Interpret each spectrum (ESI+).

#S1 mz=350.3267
> 30 %:
89.0598 151.0967 [C6H15O4+]
10–30 %:
85.1014 [C6H13+] 133.0860
≤ 10 %:
333.3006 [C19H41O4+] 107.0703 [C4H11O3+] 131.1069 [C7H15O2+] 257.2475
Tentatively 2-[2-(2-tridecoxyethoxy)ethoxy]ethanol, CCCCCCCCCCCCCOCCOCCOCCO or a related isomer (C19H40O4, [M+NH4]+). Class: Organooxygen compounds. Confidence 0.55. RT = 670 s.
Chance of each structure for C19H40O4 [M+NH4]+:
  55% 2-[2-(2-tridecoxyethoxy)ethoxy]ethanol, CCCCCCCCCCCCCOCCOCCOCCO
  45% none of these

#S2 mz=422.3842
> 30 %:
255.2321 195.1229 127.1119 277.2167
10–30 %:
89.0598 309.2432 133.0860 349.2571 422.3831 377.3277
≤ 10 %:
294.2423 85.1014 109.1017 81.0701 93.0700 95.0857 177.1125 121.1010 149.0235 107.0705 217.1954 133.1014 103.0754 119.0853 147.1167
Composition C23H52NO5+; not identified further. A better scan would help confirm this. RT = 670 s

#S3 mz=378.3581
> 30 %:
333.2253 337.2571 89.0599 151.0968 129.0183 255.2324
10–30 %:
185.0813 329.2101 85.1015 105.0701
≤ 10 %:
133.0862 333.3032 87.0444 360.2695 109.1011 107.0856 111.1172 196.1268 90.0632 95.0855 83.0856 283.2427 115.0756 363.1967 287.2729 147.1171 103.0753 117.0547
Tentative composition C21H48NO4+. RT = 671 s

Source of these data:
Source given for the study: environmental samples
MS platform: Q Exactive
Study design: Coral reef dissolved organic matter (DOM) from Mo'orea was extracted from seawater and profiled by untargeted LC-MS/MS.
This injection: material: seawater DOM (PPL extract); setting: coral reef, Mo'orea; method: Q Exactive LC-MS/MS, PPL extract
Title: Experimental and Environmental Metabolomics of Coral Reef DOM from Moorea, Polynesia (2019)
